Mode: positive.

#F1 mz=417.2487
strong (>30%): 86.0963 [C5H12N+] 159.0915 [C10H11N2+] 258.1600 [C15H20N3O+]
medium (5-30%): 69.0698 [C5H9+] 70.0651 [C4H8N+] 72.0807 [C4H10N+] 84.0442 [C4H6NO+] 84.0808 [C5H10N+] 120.0805 [C8H10N+] 127.0864 [C6H11N2O+] 129.1019 [C6H13N2O+] 130.0650 [C9H8N+] 132.0807 [C9H10N+] 144.0805 [C10H10N+] 145.0758 [C9H9N2+] 167.0701 [C9H11O3+] 170.0597 [C11H8NO+] 186.1279 [C13H16N+] 187.0869 [C11H11N2O+] 213.1387 [C14H17N2+] 241.1334 [C15H17N2O+] 286.1561 [C18H22O3+•]
Interpretation: Tentatively CCC(C)C(NC(=O)C(NC(=O)C(N)Cc1c[nH]c2ccccc12)C(C)C)C(=O)O or a related isomer (C22H32N4O4, [M+H]+). (p = 0.52). It comes off at 2.5 min.
Candidates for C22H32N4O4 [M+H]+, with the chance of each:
- CCC(C)C(NC(=O)C(NC(=O)C(N)Cc1c[nH]c2ccccc12)C(C)C)C(=O)O: 0.37
- CC(C)CC(NC(=O)C(NC(=O)C(N)Cc1c[nH]c2ccccc12)C(C)C)C(=O)O: 0.17
- none of these: 0.46

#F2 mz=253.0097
strong (>30%): 177.0115 [C8H5N2OS+ (loss of C2H4OS)] 253.0098 [C10H9N2O2S2+ precursor]
medium (5-30%): 207.9884 [C9H6NOS2+ (loss of CH3NO)] 225.0148 [C9H9N2OS2+ (loss of CO)] 235.9832 [C10H6NO2S2+ (loss of NH3)]
weak (<5%): 57.0702 58.9953 [C2H3S+] 67.0541 70.0650 77.0054 79.0540 81.0697 84.0807 93.0696 95.0855 113.0595 120.0809 129.1021 164.0163 [C8H6NOS+ (loss of C2H3NOS)] 196.0061 234.9988
Interpretation: Tentatively Oc1ccc2nc(C3=NC(O)CS3)sc2c1 (C10H8N2O2S2, [M+H]+). Class: Benzothiazoles. (p = 0.63). It comes off at 2.4 min.
Candidates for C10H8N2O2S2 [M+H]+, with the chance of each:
- Oc1ccc2nc(C3=NC(O)CS3)sc2c1: 0.63
- Oc1cccc2sc(C3=NC(O)CS3)nc12 (in silico): 0.03
- none of these: 0.34

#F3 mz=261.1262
strong (>30%): 100.1119 [C6H14N+] 158.0997 [C8H16NS+] 158.1173 [C8H16NO2+] 244.0999 [C11H18NO3S+ (loss of NH3)] 261.1264 [C11H21N2O3S+ precursor]
medium (5-30%): 55.0181 [C3H3O+] 55.0545 [C4H7+] 58.9952 [C2H3S+] 73.0106 [C3H5S+] 81.0698 [C6H9+] 83.0854 [C6H11+] 84.0443 [C4H6NO+] 85.0105 [C4H5S+] 99.0262 [C5H7S+] 112.0391 [C5H6NO2+] 112.1119 [C7H14N+] 115.0574 [C6H11S+] 116.0163 [C4H6NOS+] 116.0526 [C5H10NS+] 130.0497 [C5H8NO3+] 141.0730 [C8H13S+] 162.0217 [C5H8NO3S+ (loss of C6H13N)]
Interpretation: Tentatively 2-[(2-pentyl-1,3-thiazolidine-4-carbonyl)amino]acetic acid, CCCCCC1NC(C(=O)NCC(=O)O)CS1 or a related isomer (C11H20N2O3S, [M+H]+). Class: Carboxylic acids and derivatives. (p = 0.65). It comes off at 2.5 min.
Candidates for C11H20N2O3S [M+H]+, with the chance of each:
- 2-[(2-pentyl-1,3-thiazolidine-4-carbonyl)amino]acetic acid, CCCCCC1NC(C(=O)NCC(=O)O)CS1: 0.65
- none of these: 0.35

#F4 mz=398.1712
strong (>30%): 398.1708 [C16H29N3NaO5S+ precursor]
medium (5-30%): 70.0651 [C4H8N+] 86.0963 [C5H12N+] 214.0505 281.1291 [C12H22N2NaO2S+] 327.1344 [C13H24N2NaO4S+ (loss of C3H5NO)]
weak (<5%): 56.0496 72.0807 [C4H10N+] 76.0213 84.0442 [C4H6NO+] 84.0807 [C5H10N+] 104.0525 110.0710 [C5H8N3+] 114.0659 120.0806 [C8H10N+] 129.1025 [C6H13N2O+] 154.0833 [C6H13NNaO2+] 170.0598 196.0397 199.1802 285.1219 309.1240 [C13H22N2NaO3S+ (loss of C3H7NO2)]
Interpretation: Best ion formula, uncertain: C16H29N3NaO5S+. (p = 0.65). It comes off at 2.4 min.

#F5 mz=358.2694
strong (>30%): 86.0962 [C5H12N+] 199.1801 [C11H23N2O+]
medium (5-30%): 227.1750 [C12H23N2O2+] 245.1856 [C12H25N2O3+]
weak (<5%): 69.0699 [C5H9+] 70.0651 72.0807 132.1017
Interpretation: C18H36N3O4+; most likely C18H35N3O4 as [M+H]+. No structure assigned. (p = 0.99). It comes off at 2.4 min.
Candidates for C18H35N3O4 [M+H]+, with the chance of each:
- Leu-leu-leu, CC(C)CC(N)C(=O)NC(CC(C)C)C(=O)NC(CC(C)C)C(=O)O: 0.15
- Ile-Ile-Ile, CCC(C)C(N)C(=O)NC(C(=O)NC(C(=O)O)C(C)CC)C(C)CC: 0.04
- none of these: 0.81

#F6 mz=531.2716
strong (>30%): 85.0106 [C4H5S+] 102.0371 [C4H8NS+] 102.0548 [C4H8NO2+] 189.0325 205.0639 495.2523 [C25H39N2O6S+ (loss of 2 H2O)]
medium (5-30%): 56.0497 [C3H6N+] 58.9952 [C2H3S+] 70.0649 [C4H8N+] 76.0213 [C2H6NS+] 81.0699 [C6H9+] 86.0058 [C3H4NS+] 86.0962 [C5H12N+] 91.0539 [C7H7+] 93.0696 [C7H9+] 116.0162 [C4H6NOS+] 126.0218 [C2H8NO3S+] 143.0274 [C5H7N2OS+] 179.0333 [C9H7O4+] 188.0373 [C7H10NO3S+] 477.2426 [C25H37N2O5S+ (loss of 3 H2O)] 513.2635 [C25H41N2O7S+ (loss of H2O)]
Interpretation: Best ion formula, uncertain: C25H43N2O8S+. Another ion of the same compound would help confirm this. (p = 0.55). It comes off at 2.6 min.

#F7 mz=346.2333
strong (>30%): 74.0599 [C3H8NO+] 86.0963 [C5H12N+] 187.1439 [C9H19N2O2+] 215.1387 [C10H19N2O3+]
medium (5-30%): 56.0497 [C3H6N+] 70.0651 [C4H8N+] 72.0807 [C4H10N+] 84.0443 [C4H6NO+] 101.0708 [C4H9N2O+] 132.1017 [C6H14NO2+] 142.1224 [C8H16NO+] 143.1177 [C7H15N2O+] 233.1491 [C10H21N2O4+]
weak (<5%): 58.0654 [C3H8N+] 69.0699 84.0806 120.0805 169.1336 187.1098 245.1854 328.2222 346.2329 [C16H32N3O5+ precursor]
Interpretation: Tentatively Thr-Leu-Ile, CCC(C)C(NC(=O)C(CC(C)C)NC(=O)C(N)C(C)O)C(=O)O or a related isomer (C16H31N3O5, [M+H]+). Class: Polypeptides. (p = 0.52). It comes off at 2.3 min.
Candidates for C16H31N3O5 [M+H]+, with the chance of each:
- Thr-Ile-Ile, CCC(C)C(NC(=O)C(NC(=O)C(N)C(C)O)C(C)CC)C(=O)O: 0.13
- Thr-Ile-Leu, CCC(C)C(NC(=O)C(N)C(C)O)C(=O)NC(CC(C)C)C(=O)O: 0.07
- Thr-Leu-Ile, CCC(C)C(NC(=O)C(CC(C)C)NC(=O)C(N)C(C)O)C(=O)O: 0.05
- none of these: 0.75

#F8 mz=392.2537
strong (>30%): 86.0963 [C5H12N+] 120.0806 [C8H10N+] 233.1645 [C14H21N2O+]
medium (5-30%): 149.0231 [C8H5O3+] 150.0265 199.1802 [C11H23N2O+] 261.1594 [C15H21N2O2+]
weak (<5%): 57.0701 69.0699 [C5H9+] 70.0651 [C4H8N+] 71.0855 76.0214 84.0807 93.0699 103.0541 116.0704 132.1018 167.0336 227.1750 245.1856 279.1700 374.1815
Interpretation: Tentatively Leu-Phe-Ile, CCC(C)C(NC(=O)C(Cc1ccccc1)NC(=O)C(N)CC(C)C)C(=O)O or a related isomer (C21H33N3O4, [M+H]+). Class: Polypeptides. (p = 0.53). It comes off at 2.4 min.
Candidates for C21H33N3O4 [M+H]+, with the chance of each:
- Ile-Phe-Ile, CCC(C)C(N)C(=O)NC(Cc1ccccc1)C(=O)NC(C(=O)O)C(C)CC: 0.09
- Leu-Phe-Ile, CCC(C)C(NC(=O)C(Cc1ccccc1)NC(=O)C(N)CC(C)C)C(=O)O: 0.07
- Leu-Phe-Leu, CC(C)CC(N)C(=O)NC(Cc1ccccc1)C(=O)NC(CC(C)C)C(=O)O: 0.05
- Ile-Phe-Leu, CCC(C)C(N)C(=O)NC(Cc1ccccc1)C(=O)NC(CC(C)C)C(=O)O: 0.03
- none of these: 0.76

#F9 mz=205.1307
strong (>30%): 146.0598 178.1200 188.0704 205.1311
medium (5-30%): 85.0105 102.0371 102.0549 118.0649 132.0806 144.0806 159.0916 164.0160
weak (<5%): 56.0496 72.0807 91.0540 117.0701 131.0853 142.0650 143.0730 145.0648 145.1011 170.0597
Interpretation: Best ion formula, uncertain: C10H18N2NaO+. It comes off at 2.6 min.

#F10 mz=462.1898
strong (>30%): 76.0215 [C2H6NS+] 84.0443 [C4H6NO+] 130.0498 [C5H8NO3+] 162.0217 [C5H8NO3S+] 177.0327 179.0483 333.1476 [C14H25N2O5S+] 462.1902 [C19H32N3O8S+ precursor]
medium (5-30%): 58.9952 [C2H3S+] 70.0651 [C4H8N+] 74.0058 [C2H4NS+] 85.0396 [C3H5N2O+] 86.0963 [C5H12N+] 92.0163 [C2H6NOS+] 95.0855 [C7H11+] 109.1011 [C8H13+] 116.0164 [C4H6NOS+] 131.0451 [C4H7N2O3+] 144.0112 [C5H6NO2S+] 230.1206 [C11H20NO2S+] 231.0433 387.1576 [C17H27N2O6S+ (loss of C2H5NO2)]
Interpretation: C19H32N3O8S+; most likely C19H31N3O8S as [M+H]+. No structure assigned. Class: Carboxylic acids and derivatives. (p = 0.86). It comes off at 2.4 min.
Candidates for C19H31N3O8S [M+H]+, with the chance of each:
- CCCCCC1OC(=O)CC1SCC(NC(=O)CCC(N)C(=O)O)C(=O)NCC(=O)O (in silico): 0.08
- CCCCC=CC(CC(=O)O)SCC(NC(=O)CCC(N)C(=O)O)C(=O)NCC(=O)O (in silico): 0.03
- none of these: 0.89

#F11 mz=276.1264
strong (>30%): 276.1259 [C12H22NO4S+ precursor]
medium (5-30%): 56.0497 [C3H6N+] 58.9952 [C2H3S+] 67.0543 [C5H7+] 69.0699 [C5H9+] 76.0214 [C2H6NS+] 86.0057 [C3H4NS+] 86.9898 [C3H3OS+] 91.0541 [C7H7+] 93.0697 [C7H9+] 95.0854 [C7H11+] 97.0105 [C5H5S+] 107.0853 [C8H11+] 109.1010 [C8H13+] 132.0112 [C4H6NO2S+] 154.1224 [C9H16NO+] 172.1328 [C9H18NO2+] 195.0837 [C11H15OS+ (loss of CH7NO3)] 212.1100 [C11H18NOS+ (loss of CH2O2 + H2O)] 230.1205 [C11H20NO2S+ (loss of CH2O2)] 258.1155 [C12H20NO3S+ (loss of H2O)] 259.0996 [C12H19O4S+ (loss of NH3)]
Interpretation: Tentatively 2-(7-carboxyheptyl)-1,3-thiazolidine-4-carboxylic acid, O=C(O)CCCCCCCC1NC(C(=O)O)CS1 (C12H21NO4S, [M+H]+). Class: Carboxylic acids and derivatives. (p = 0.68). It comes off at 2.3 min.
Candidates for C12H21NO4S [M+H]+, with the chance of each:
- 2-(7-carboxyheptyl)-1,3-thiazolidine-4-carboxylic acid, O=C(O)CCCCCCCC1NC(C(=O)O)CS1: 0.68
- none of these: 0.32

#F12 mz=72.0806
strong (>30%): 55.0545 [C4H7+ (loss of NH3)] 72.0807 [C4H10N+ precursor]
medium (5-30%): 57.0575
weak (<5%): 53.0389 55.0180 56.0497
Interpretation: Composition C4H10N+; not identified further. (p = 1.00). It comes off at 2.6 min.

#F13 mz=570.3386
strong (>30%): 86.0963 [C5H12N+] 104.1069 [C5H14NO+] 184.0732 [C5H15NO4P+]
medium (5-30%): 60.0810 [C3H10N+] 70.0651 [C4H8N+] 124.9997 [C2H6O4P+] 412.2086 [C17H35NO8P+] 534.3203 552.3301 [C26H51NO9P+ (loss of H2O)] 570.3390 [C26H53NO10P+ precursor]
weak (<5%): 56.0496 71.0730 84.0440 84.0804 98.9841 120.0804 452.2397 [C20H39NO8P+] 516.3101
Interpretation: Tentatively the lipid LPC 18:1;O3 (C26H52NO10P, [M+H]+). This scan alone may not settle the call. (p = 0.89). It comes off at 2.5 min.

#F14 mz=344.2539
strong (>30%): 72.0807 [C4H10N+] 86.0962 [C5H12N+] 185.1646 [C10H21N2O+] 213.1593 [C11H21N2O2+]
medium (5-30%): 231.1699 [C11H23N2O3+]
weak (<5%): 55.0545 69.0699 [C5H9+] 70.0651 132.1017 199.1803 227.1750 245.1855 344.2528 [C17H34N3O4+ precursor]
Interpretation: Tentatively Val-Leu-Ile, CCC(C)C(NC(=O)C(CC(C)C)NC(=O)C(N)C(C)C)C(=O)O or a related isomer (C17H33N3O4, [M+H]+). Class: Polypeptides. (p = 0.52). It comes off at 2.4 min.
Candidates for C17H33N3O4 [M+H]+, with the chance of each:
- Val-Ile-Ile, CCC(C)C(NC(=O)C(NC(=O)C(N)C(C)C)C(C)CC)C(=O)O: 0.06
- Val-Ile-Leu, CCC(C)C(NC(=O)C(N)C(C)C)C(=O)NC(CC(C)C)C(=O)O: 0.04
- Val-Leu-Ile, CCC(C)C(NC(=O)C(CC(C)C)NC(=O)C(N)C(C)C)C(=O)O: 0.03
- none of these: 0.87

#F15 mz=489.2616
strong (>30%): 67.0543 [C5H7+] 81.0334 [C5H5O+] 83.0490 [C5H7O+] 109.1011 [C8H13+] 139.1116 [C9H15O+] 155.1064 [C9H15O2+] 173.1171 [C9H17O3+] 193.1222 [C12H17O2+] 211.1326 [C12H19O3+] 293.2107 [C18H29O3+]
medium (5-30%): 55.0545 [C4H7+] 76.0215 [C2H6NS+] 79.0542 [C6H7+] 81.0698 [C6H9+] 83.0854 [C6H11+] 93.0698 [C7H9+] 95.0490 [C6H7O+] 95.0854 [C7H11+] 179.0483 311.2211 [C18H31O4+] 471.2516 [C23H39N2O6S+ (loss of H2O)] 489.2622 [C23H41N2O7S+ precursor]
Interpretation: Best ion formula, uncertain: C23H41N2O7S+. Another ion of the same compound would help confirm this. (p = 0.61). It comes off at 2.6 min.

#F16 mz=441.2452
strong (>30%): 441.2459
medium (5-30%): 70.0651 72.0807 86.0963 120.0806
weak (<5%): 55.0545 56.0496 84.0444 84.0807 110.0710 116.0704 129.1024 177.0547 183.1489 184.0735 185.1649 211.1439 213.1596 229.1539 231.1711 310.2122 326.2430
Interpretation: Small ions: 129.1024 C6H13N2O+, 120.0806 C8H10N+, 116.0704 C5H10NO2+, 110.0710 C5H8N3+, 86.0963 C5H12N+, 84.0807 C5H10N+, 84.0444 C4H6NO+, 72.0807 C4H10N+, 70.0651 C4H8N+, 56.0496 C3H6N+, 55.0545 C4H7+. Possible markers: 120.0806 (phenylalanine immonium), 84.0807 (lysine or pipecolate immonium), 70.0651 (proline immonium). No confident formula. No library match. It comes off at 2.5 min.

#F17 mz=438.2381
strong (>30%): 147.0438 [C9H7O2+] 204.1017 [C12H14NO2+] 438.2378 [C25H32N3O4+ precursor]
medium (5-30%): 70.0651 [C4H8N+] 72.0807 [C4H10N+] 84.0807 [C5H10N+] 86.0963 [C5H12N+] 91.0541 [C7H7+] 119.0490 [C8H7O+] 120.0806 [C8H10N+] 275.1754 [C16H23N2O2+] 292.2017 [C16H26N3O2+]
weak (<5%): 84.0443 110.0711 112.1118 129.1021 [C6H13N2O+] 136.0757 203.1178 [C12H15N2O+] 218.1177 221.1281 274.1908 [C16H24N3O+] 421.2125
Interpretation: Tentatively Dicoumaroyl Spermidine, O=C(C=Cc1ccc(O)cc1)NCCCCNCCCNC(=O)C=Cc1ccc(O)cc1 (C25H31N3O4, [M+H]+). (p = 0.52). It comes off at 2.4 min.
Candidates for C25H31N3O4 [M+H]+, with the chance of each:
- Dicoumaroyl Spermidine, O=C(C=Cc1ccc(O)cc1)NCCCCNCCCNC(=O)C=Cc1ccc(O)cc1: 0.52
- O=C1CC(c2ccc(O)cc2)NCCCN(C(=O)C=Cc2ccc(O)cc2)CCCCN1: 0.09
- O=C1CC(c2ccc(O)cc2)NCCCCN(C(=O)C=Cc2ccc(O)cc2)CCCN1 (in silico): 0.03
- none of these: 0.36

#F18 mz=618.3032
strong (>30%): 55.0545 [C4H7+] 67.0543 [C5H7+] 76.0215 [C2H6NS+] 81.0334 [C5H5O+] 81.0698 [C6H9+] 83.0490 [C5H7O+] 95.0490 [C6H7O+] 109.1010 [C8H13+] 139.1116 [C9H15O+] 155.1064 [C9H15O2+] 162.0217 [C5H8NO3S+] 173.1171 [C9H17O3+] 179.0483 193.1222 [C12H17O2+] 211.1326 [C12H19O3+] 293.2108 [C18H29O3+] 308.0906
medium (5-30%): 79.0542 [C6H7+] 83.0854 [C6H11+] 93.0698 [C7H9+] 95.0854 [C7H11+] 311.2212 [C18H31O4+]
Interpretation: Best ion formula, uncertain: C28H48N3O10S+. Another ion of the same compound would help confirm this. (p = 0.57). It comes off at 2.6 min.

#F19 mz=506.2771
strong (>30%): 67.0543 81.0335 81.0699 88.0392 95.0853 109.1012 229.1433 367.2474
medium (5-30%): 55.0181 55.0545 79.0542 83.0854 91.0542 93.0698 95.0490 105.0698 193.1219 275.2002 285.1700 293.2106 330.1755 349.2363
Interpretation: Tentative formulas, best first: C24H44NO8S+, score 0.90. Top candidate: [M+H]+ of C24H43NO8S. Under C24H44NO8S+: peaks explained: 367.2474 C21H35O5+, 349.2363 C21H33O4+, 293.2106 C18H29O3+, 285.1700 C15H25O5+, 275.2002 C18H27O2+, 229.1433 C12H21O4+, 193.1219 C12H17O2+, 109.1012 C8H13+, 105.0698 C8H9+, 95.0853 C7H11+, 95.0490 C6H7O+, 93.0698 C7H9+, 91.0542 C7H7+, 88.0392 C3H6NO2+, 83.0854 C6H11+, 81.0699 C6H9+, 81.0335 C5H5O+, 79.0542 C6H7+, 67.0543 C5H7+, 55.0545 C4H7+, 55.0181 C3H3O+. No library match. It comes off at 2.6 min.

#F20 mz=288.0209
strong (>30%): 92.0493 [C6H6N+] 93.0527 108.0442 [C6H6NO+] 109.0476 156.0112 [C6H6NO2S+] 157.0147 288.0201 [C10H11ClN3O3S+ precursor]
medium (5-30%): 65.0387 [C5H5+] 66.0420 68.0495 [C4H6N+] 69.0528 70.0651 [C4H8N+] 72.0807 86.0964 110.0599 [C6H8NO+] 111.0631 113.0595 [C6H9O2+] 114.0628 129.1021 132.0136 158.0064 159.0100 [C6H7O3S+]
Interpretation: Tentatively Cc1onc(NS(=O)(=O)c2ccc(N)cc2)c1Cl (C10H10ClN3O3S, [M+H]+). This scan alone may not settle the call. (p = 0.51). It comes off at 2.4 min.
Candidates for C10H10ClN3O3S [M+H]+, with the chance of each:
- Cc1onc(NS(=O)(=O)c2ccc(N)cc2)c1Cl: 0.51
- none of these: 0.49

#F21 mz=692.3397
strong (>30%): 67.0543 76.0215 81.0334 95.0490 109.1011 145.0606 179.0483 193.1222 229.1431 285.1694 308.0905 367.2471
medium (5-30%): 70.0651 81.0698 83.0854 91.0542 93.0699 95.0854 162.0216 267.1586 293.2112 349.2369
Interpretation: Small ions: 145.0606 C5H9N2O3+, 109.1011 C8H13+, 95.0854 C7H11+, 95.0490 C6H7O+, 93.0699 C7H9+, 91.0542 C7H7+, 83.0854 C6H11+, 81.0698 C6H9+, 81.0334 C5H5O+, 70.0651 C4H8N+, 67.0543 C5H7+. Possible markers: 91.0542 (benzyl or tropylium), 70.0651 (proline immonium). No confident formula. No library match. It comes off at 2.6 min.

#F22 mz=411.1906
strong (>30%): 145.0281 [C9H5O2+] 147.0437 [C9H7O2+ coumaroyl acylium] 177.0542 [C10H9O3+ feruloyl acylium]
medium (5-30%): 72.0807 [C4H10N+] 89.0383 [C7H5+] 117.0332 [C8H5O+] 119.0489 [C8H7O+] 149.0594 [C9H9O2+] 235.1436 [C13H19N2O2+] 265.1541 [C14H21N2O3+] 411.1904 [C23H27N2O5+ precursor]
weak (<5%): 89.1071 91.0540 [C7H7+ benzyl/tropylium] 134.0359 135.0439 186.0546 218.1172 [C13H16NO2+] 248.1274 261.1230 291.1333
Interpretation: Likely COc1cc(C=CC(=O)NCCCCNC(=O)C=Cc2ccc(O)cc2)ccc1O (C23H26N2O5, [M+H]+). Class: Cinnamic acids and derivatives. (p = 0.73). It comes off at 2.5 min.
Candidates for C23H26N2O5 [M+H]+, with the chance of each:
- COc1cc(C=CC(=O)NCCCCNC(=O)C=Cc2ccc(O)cc2)ccc1O: 0.73
- Coumaroyl feruloylputrescine, COc1cc(C=CC(=O)N(CCCCN)C(=O)C=Cc2ccc(O)cc2)ccc1O: 0.04
- none of these: 0.23

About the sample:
Organism: Mus musculus
Instrument: Q Exactive
Method: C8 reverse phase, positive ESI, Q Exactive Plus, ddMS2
Health: uninfected
Material: stomach tissue
Stomach position: middle
Time: 89 days
Data set: Mice GIMap Stomach Positive
MassIVE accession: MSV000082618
